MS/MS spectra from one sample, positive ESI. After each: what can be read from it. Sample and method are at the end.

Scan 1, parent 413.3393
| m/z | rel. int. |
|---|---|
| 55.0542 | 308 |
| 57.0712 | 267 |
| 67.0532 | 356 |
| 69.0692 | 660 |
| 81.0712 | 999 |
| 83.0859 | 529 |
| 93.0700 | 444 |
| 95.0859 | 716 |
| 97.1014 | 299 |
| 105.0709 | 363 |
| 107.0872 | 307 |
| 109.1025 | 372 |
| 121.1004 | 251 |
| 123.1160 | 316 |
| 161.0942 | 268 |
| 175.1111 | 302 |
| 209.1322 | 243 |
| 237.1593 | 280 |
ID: Best ion formula, uncertain: C28H45O2+. Confidence 0.60. Retention 4.4 min.
Chance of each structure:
- 0.14 zymosterol intermediate 1b, CC(C)=CCCC(C)C1CCC2C3=C(CCC21C)C1(C)CCC(O)C(C=O)C1CC3 as [M+H]+
- 0.09 Cerevisterol, CC(C)C(C)C=CC(C)C1CCC2C3=CC(O)C4(O)CC(O)CCC4(C)C3CCC21C as [M+H-H2O]+
- 0.77 none of these

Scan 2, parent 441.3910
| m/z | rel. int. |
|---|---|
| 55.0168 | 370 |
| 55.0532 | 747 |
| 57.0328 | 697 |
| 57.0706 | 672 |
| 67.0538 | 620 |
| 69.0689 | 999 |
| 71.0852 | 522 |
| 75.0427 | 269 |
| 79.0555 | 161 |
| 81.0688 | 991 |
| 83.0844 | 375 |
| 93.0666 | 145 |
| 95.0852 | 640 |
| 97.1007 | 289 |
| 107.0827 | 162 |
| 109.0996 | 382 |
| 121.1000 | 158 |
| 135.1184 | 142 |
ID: Likely the lipid MG 24:1 (C27H52O4, [M+H]+). Confidence 0.75. Retention 4.5 min.

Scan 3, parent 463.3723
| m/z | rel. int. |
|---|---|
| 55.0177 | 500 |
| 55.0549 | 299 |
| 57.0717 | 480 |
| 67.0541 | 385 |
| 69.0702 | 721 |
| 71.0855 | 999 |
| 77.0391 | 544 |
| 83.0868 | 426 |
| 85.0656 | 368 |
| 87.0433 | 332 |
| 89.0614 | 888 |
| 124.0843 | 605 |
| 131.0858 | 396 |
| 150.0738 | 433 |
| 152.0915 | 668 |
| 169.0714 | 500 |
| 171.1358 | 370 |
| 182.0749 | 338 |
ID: The ion is C27H52NaO4+. Another ion of the same compound would help confirm this. Retention 4.5 min.

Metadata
Species named by the depositors: Marine sponges, algae and tunicates
Study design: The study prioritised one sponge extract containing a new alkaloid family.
Extract: n-BuOH partition of EtOH extract
Material: marine sponge n-BuOH extract
Method: UPLC-QTOF MS/MS, Agilent 6545
Dataset: Marine Specimens Lab
